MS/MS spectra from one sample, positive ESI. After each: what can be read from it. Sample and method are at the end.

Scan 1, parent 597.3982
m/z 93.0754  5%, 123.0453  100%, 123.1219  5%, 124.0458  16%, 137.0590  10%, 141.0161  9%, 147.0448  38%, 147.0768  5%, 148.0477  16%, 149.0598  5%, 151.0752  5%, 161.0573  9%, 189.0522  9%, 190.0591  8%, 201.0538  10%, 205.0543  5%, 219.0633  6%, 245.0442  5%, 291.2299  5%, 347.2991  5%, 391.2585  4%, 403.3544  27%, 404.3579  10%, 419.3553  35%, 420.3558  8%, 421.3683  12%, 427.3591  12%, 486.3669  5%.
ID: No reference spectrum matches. No confident formula. Precursor loses C6H8O6 to 421.3683. Low-mass fragments fit 151.0752 C9H11O2+. RT = 7.7 min

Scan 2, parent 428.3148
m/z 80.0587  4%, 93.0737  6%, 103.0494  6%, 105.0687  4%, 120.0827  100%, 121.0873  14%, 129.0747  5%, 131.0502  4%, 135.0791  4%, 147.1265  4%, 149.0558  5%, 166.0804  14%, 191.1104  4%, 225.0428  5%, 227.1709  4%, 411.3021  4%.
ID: Composition C27H42NO3+; not identified further. This scan alone may not settle the call. Some main peaks are unassigned, so the spectrum may be mixed. RT = 8.2 min

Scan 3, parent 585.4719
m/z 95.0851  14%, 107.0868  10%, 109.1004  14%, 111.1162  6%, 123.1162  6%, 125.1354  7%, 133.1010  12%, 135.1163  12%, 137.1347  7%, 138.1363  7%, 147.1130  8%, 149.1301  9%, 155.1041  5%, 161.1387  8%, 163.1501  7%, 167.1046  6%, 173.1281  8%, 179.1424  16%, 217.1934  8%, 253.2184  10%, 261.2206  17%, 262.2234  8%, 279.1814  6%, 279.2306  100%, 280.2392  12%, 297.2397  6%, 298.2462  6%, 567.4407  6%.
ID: Ion formula probably C34H65O7+. RT = 7.6 min.
Assigned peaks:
95.0851 C7H11+
109.1004 C8H13+
111.1162 C8H15+
123.1162 C9H15+
133.1010 C10H13+
135.1163 C10H15+
179.1424 C12H19O+
261.2206 C18H29O+
279.2306 C18H31O2+

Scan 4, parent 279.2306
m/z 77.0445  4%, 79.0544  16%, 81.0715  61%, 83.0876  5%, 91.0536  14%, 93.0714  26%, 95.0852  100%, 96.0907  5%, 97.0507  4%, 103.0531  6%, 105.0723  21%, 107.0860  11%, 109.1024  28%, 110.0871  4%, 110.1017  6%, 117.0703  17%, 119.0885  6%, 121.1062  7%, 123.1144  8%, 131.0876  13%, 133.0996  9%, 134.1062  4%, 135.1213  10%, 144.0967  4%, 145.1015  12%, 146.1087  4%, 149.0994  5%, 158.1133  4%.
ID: Composition C18H31O2+; not identified further. This scan alone may not settle the call. RT = 7.9 min.
Assigned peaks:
79.0544 C6H7+
91.0536 C7H7+
95.0852 C7H11+
103.0531 C8H7+
107.0860 C8H11+
117.0703 C9H9+
145.1015 C11H13+

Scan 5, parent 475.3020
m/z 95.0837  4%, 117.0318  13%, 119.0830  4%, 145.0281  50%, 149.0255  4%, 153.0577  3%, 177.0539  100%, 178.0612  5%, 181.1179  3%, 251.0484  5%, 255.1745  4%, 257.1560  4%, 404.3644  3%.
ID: Tentatively COc1cc(C=CC(=O)OCCCCCCCCC=CCCCCCCCC(=O)O)ccc1O or a related isomer (C28H42O6, [M+H]+). Class: Cinnamic acids and derivatives. RT = 8.0 min.
Assigned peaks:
145.0281 C9H5O2+
177.0539 C10H9O3+
Candidates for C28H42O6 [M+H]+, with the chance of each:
COc1cc(C=CC(=O)OCCCCCCCCC=CCCCCCCCC(=O)O)ccc1O: 0.24
COC(=O)C=CCCCCCCCCCCCCCCOC(=O)C=Cc1ccc(O)c(OC)c1: 0.12
CCCCCCC(CC=CCCCCCCCC(=O)O)OC(=O)C=Cc1ccc(O)c(OC)c1: 0.07
not listed: 0.57

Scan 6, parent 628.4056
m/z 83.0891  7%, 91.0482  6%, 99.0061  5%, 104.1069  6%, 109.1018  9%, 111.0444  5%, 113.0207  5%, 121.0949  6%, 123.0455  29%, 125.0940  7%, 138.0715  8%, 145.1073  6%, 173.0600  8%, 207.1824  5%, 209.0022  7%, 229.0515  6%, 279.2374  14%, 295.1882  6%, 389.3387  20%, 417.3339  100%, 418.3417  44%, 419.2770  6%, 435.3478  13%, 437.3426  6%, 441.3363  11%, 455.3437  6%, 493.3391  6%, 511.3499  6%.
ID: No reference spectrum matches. No confident formula. Low-mass fragments fit 111.0444 C6H7O2+, 104.1069 C5H14NO+. RT = 7.4 min

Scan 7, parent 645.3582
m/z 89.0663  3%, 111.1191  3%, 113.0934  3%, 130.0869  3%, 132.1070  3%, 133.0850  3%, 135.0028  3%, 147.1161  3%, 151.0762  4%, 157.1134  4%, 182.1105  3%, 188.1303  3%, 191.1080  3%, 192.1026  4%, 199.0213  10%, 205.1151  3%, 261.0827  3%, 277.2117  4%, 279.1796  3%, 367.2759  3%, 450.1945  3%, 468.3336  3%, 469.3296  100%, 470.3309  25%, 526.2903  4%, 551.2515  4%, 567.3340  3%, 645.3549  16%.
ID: Ion formula probably C34H54NaO10+. RT = 7.2 min.
Assigned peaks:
199.0213 C6H8NaO6+
645.3549 C34H54NaO10+ precursor

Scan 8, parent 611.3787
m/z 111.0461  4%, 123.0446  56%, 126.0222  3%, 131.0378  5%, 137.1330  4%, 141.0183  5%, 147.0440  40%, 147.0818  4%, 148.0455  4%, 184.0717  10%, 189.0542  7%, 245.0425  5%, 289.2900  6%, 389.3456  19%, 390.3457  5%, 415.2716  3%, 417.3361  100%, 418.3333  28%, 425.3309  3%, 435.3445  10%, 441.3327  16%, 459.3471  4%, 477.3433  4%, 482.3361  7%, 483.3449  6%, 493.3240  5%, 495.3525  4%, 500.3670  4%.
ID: Ion formula probably C33H55O10+. RT = 7.4 min.
Assigned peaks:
123.0446 C7H7O2+
141.0183 C6H5O4+
147.0440 C9H7O2+
184.0717 C9H12O4+•
189.0542 C11H9O3+
417.3361 C27H45O3+
435.3445 C27H47O4+
483.3449 C31H47O4+

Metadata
Species: Mus musculus
Instrument: maXis
Sample metadata: extract: methanol-water (7:3); treatment: gavage of Glycocholic acid; health: healthy; background: antibiotic treated (ampicillin, vancomycin, neomycin, metronidazole); material: caecum; method: C18 reverse phase, ESI positive, maXis Impact HD
Study: Antibiotic Mice All Tissue
